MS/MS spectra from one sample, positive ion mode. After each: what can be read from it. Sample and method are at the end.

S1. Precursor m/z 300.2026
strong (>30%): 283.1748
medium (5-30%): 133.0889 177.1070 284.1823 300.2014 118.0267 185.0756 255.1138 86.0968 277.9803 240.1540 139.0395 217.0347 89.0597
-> Neutral losses: NH3 to 283.1748. Low-mass fragments fit 89.0597 C4H9O2+, 86.0968 C5H12N+. Eluted at 140 s.

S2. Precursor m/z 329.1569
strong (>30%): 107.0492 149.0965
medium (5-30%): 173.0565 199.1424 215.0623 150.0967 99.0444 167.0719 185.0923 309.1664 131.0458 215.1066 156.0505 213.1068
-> Ion C16H25O7+, likely [M+H]+ of C16H24O7; structure open. This scan alone may not settle the call. Confidence 0.78. Eluted at 161 s.
Peak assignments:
99.0444 C5H7O2+
107.0492 C7H7O+
149.0965 C10H13O+ loss of C6H12O6
215.1066 C14H15O2+ loss of C2H10O5
Candidates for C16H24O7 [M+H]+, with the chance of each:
0.27 Rhododendrin, CC(CCc1ccc(O)cc1)OC1OC(CO)C(O)C(O)C1O
0.04 CC(O)CCc1ccc(OC2OC(CO)C(O)C(O)C2O)cc1
0.69 not listed

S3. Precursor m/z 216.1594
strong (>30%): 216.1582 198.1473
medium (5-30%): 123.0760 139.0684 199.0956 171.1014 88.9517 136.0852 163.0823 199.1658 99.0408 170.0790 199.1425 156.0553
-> Ion formula C11H22NO3+; adduct and structure open. Eluted at 148 s.

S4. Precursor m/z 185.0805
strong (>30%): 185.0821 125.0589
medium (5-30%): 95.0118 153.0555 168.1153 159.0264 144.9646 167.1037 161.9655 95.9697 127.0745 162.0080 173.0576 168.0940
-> Ion C9H13O4+, likely [M+H]+ of C9H12O4; structure open. Eluted at 144 s.

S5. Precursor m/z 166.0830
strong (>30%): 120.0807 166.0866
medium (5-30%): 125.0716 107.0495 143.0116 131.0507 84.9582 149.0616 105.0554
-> No annotation. Eluted at 49 s.

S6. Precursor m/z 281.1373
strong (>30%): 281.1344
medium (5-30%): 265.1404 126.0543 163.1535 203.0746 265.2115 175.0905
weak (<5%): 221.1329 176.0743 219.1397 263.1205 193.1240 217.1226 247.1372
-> Ion formula probably C13H22NaO5+. Another ion of the same compound would help confirm this. Eluted at 161 s.

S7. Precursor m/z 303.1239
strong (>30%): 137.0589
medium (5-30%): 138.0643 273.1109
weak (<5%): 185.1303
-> Ion C17H19O5+, likely [M+H]+ of C17H18O5; structure open. Confidence 0.79. Eluted at 141 s.
Peak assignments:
137.0589 C8H9O2+ loss of C9H10O3
273.1109 C16H17O4+ loss of CH2O

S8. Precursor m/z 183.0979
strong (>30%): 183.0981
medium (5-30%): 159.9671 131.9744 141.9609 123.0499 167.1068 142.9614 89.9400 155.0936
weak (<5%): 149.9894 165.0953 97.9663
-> Likely inorganic or metal-containing ion. This scan alone may not settle the call. Confidence 0.76. Eluted at 69 s.

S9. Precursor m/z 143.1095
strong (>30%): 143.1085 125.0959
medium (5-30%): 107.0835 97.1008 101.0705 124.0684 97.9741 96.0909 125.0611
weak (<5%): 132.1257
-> No confident match or formula. Eluted at 101 s.

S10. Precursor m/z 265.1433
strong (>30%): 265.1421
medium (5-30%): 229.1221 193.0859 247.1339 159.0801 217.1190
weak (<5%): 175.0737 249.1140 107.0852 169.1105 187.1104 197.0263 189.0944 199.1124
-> Ion C15H21O4+, likely [M+H]+ of C15H20O4; structure open. Eluted at 161 s.

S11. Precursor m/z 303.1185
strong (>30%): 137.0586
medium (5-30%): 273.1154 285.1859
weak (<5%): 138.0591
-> Ion formula probably C15H20NaO5+. This scan alone may not settle the call. Confidence 0.77. Eluted at 140 s.
Peak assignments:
137.0586 C8H9O2+ loss of C7H11NaO3

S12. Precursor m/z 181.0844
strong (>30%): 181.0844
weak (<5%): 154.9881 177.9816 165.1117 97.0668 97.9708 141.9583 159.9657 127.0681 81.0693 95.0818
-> Ion formula probably C10H13O3+. This scan alone may not settle the call. Eluted at 119 s.

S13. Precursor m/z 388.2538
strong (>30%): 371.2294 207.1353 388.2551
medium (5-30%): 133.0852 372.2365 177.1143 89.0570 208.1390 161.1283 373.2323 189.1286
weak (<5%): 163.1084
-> [M+NH4]+ of C16H34O9, probably Octaethylene glycol, OCCOCCOCCOCCOCCOCCOCCOCCO. This scan alone may not settle the call. Confidence 0.85. Eluted at 158 s.
Peak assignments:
133.0852 C6H13O3+
177.1143 C11H15NO+•
371.2294 C16H35O9+ loss of NH3
Candidates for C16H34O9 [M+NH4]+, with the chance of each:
0.85 Octaethylene glycol, OCCOCCOCCOCCOCCOCCOCCOCCO
0.15 not listed

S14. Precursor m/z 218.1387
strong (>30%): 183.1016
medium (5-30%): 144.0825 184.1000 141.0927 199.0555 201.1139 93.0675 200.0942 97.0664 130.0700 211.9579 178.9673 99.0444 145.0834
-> Ion C10H20NO4+, likely [M+NH4]+ of C10H16O4; structure open. This scan alone may not settle the call. Confidence 0.92. Eluted at 131 s.
Peak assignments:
99.0444 C5H7O2+ loss of C5H13NO2
183.1016 C10H15O3+ loss of H2O + NH3
Candidates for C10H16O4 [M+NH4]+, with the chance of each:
0.29 6,9-dioxo-decanoic acid, CC(=O)CCC(=O)CCCCC(=O)O
0.04 2-[1-(carboxymethyl)cyclohexyl]acetic acid, O=C(O)CC1(CC(=O)O)CCCCC1
0.67 not listed

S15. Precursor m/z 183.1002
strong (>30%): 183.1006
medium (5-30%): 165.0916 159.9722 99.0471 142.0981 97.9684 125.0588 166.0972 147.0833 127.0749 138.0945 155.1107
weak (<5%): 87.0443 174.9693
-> Ion formula C10H15O3+; adduct and structure open. This scan alone may not settle the call. Eluted at 131 s.

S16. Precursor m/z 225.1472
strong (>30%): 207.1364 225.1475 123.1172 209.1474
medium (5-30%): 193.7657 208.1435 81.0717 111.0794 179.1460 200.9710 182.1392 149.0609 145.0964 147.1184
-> Ion formula probably C13H21O3+. Some main peaks are unassigned, so the spectrum may be mixed. Eluted at 153 s.

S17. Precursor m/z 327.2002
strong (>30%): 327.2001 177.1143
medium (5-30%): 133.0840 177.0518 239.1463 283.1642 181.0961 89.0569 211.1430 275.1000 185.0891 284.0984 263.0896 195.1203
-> Ion formula probably C14H31O8+. Eluted at 150 s.

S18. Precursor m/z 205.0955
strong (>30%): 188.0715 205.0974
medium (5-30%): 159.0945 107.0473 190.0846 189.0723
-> [M+H]+ of C11H12N2O2, probably Tryptophan, NC(Cc1c[nH]c2ccccc12)C(=O)O. Confidence 0.75. Eluted at 107 s.
Peak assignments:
188.0715 C11H10NO2+ loss of NH3
205.0974 C11H13N2O2+ (precursor)
Candidates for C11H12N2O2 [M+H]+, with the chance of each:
0.75 Tryptophan, NC(Cc1c[nH]c2ccccc12)C(=O)O
0.25 not listed

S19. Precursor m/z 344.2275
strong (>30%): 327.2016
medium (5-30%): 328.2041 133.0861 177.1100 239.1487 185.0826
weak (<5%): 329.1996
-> [M+NH4]+ of C14H30O8; a weak lead is heptaethylene glycol, OCCOCCOCCOCCOCCOCCOCCO or something close to it. Another ion of the same compound would help confirm this. Confidence 0.51. Eluted at 149 s.
Peak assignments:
133.0861 C6H13O3+
239.1487 C10H23O6+ loss of C4H11NO2
327.2016 C14H31O8+ loss of NH3

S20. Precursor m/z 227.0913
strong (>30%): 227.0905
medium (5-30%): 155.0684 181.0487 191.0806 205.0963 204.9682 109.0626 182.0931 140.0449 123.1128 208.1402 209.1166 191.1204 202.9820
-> Ion formula probably C11H15O5+. Eluted at 155 s.

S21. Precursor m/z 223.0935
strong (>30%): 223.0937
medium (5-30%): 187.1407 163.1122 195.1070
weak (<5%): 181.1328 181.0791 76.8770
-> Ion formula probably C10H16NaO4+. This scan alone may not settle the call. Eluted at 127 s.

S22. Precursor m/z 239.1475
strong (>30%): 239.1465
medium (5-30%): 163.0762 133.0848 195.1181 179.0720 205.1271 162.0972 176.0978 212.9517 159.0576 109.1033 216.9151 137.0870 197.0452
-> Ion formula C10H23O6+; adduct and structure open. This scan alone may not settle the call. Some main peaks are unassigned, so the spectrum may be mixed. Eluted at 125 s.

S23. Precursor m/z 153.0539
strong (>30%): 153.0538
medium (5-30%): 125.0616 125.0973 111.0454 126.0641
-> Ion C8H9O3+, likely [M+H]+ of C8H8O3; structure open. Eluted at 155 s.

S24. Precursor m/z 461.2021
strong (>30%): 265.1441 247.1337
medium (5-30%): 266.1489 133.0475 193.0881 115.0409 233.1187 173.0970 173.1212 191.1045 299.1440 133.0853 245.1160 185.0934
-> [M+H]+ of C21H32O11; probably CC(CCc1ccc(O)cc1)OC1OC(COC2OCC(O)(CO)C2O)C(O)C(O)C1O or a near isomer. This scan alone may not settle the call. Confidence 0.76. Eluted at 161 s.
Peak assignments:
133.0853 C6H13O3+
173.0970 C12H13O+
245.1160 C15H17O3+
247.1337 C15H19O3+
265.1441 C15H21O4+ loss of C6H12O7
Candidates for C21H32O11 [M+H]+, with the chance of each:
0.23 CC(CCc1ccc(O)cc1)OC1OC(COC2OCC(O)(CO)C2O)C(O)C(O)C1O
0.03 CC(CCc1ccc(O)cc1)OC1OC(COC2OC(CO)C(O)C2O)C(O)C(O)C1O
0.74 not listed

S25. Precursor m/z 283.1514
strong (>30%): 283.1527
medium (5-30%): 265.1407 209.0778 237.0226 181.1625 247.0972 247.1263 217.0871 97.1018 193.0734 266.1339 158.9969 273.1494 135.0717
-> Ion formula probably C15H23O5+. This scan alone may not settle the call. Eluted at 157 s.

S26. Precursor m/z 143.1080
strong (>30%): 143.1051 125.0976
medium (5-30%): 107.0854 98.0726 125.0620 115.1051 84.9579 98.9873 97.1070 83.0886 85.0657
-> Neutral losses: H2O to 125.0976. Low-mass fragments fit 85.0657 C5H9O+. Eluted at 102 s.

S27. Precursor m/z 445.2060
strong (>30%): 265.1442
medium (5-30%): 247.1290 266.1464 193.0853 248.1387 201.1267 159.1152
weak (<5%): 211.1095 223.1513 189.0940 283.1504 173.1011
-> Ion formula C21H33O10+; adduct and structure open. This scan alone may not settle the call. Confidence 0.92. Eluted at 157 s.
Peak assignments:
193.0853 C11H13O3+
201.1267 C14H17O+
265.1442 C15H21O4+ loss of C6H12O6
Candidates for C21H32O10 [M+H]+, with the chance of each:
0.10 dihydrophaseic acid 4-O-glucoside, CC(C=CC1(O)C2(C)COC1(C)CC(OC1OC(CO)C(O)C(O)C1O)C2)=CC(=O)O
0.90 not listed

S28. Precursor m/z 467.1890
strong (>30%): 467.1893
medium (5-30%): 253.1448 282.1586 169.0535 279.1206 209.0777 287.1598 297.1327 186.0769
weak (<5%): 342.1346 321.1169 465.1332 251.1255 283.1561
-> [M+Na]+ of C21H32O10; probably dihydrophaseic acid 4-O-glucoside, CC(C=CC1(O)C2(C)COC1(C)CC(OC1OC(CO)C(O)C(O)C1O)C2)=CC(=O)O or a near isomer. Another ion of the same compound would help confirm this. Confidence 0.71. Eluted at 159 s.
Peak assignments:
209.0777 C9H14NaO4+
253.1448 C14H21O4+
282.1586 C17H23NaO2+•
287.1598 C16H24NaO3+ loss of C5H8O7
297.1327 C15H21O6+ loss of C6H11NaO4
467.1893 C21H32NaO10+ (precursor)

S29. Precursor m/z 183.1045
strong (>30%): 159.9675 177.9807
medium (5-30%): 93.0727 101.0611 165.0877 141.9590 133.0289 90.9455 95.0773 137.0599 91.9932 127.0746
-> Likely inorganic or metal-containing ion. This scan alone may not settle the call. Confidence 0.71. Eluted at 96 s.

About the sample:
Sample origin: Homo sapiens
Acquired on: maXis
Preparation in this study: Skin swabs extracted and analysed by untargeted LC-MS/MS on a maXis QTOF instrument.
Run details: clinical group: healthy; material: skin swab
Dataset: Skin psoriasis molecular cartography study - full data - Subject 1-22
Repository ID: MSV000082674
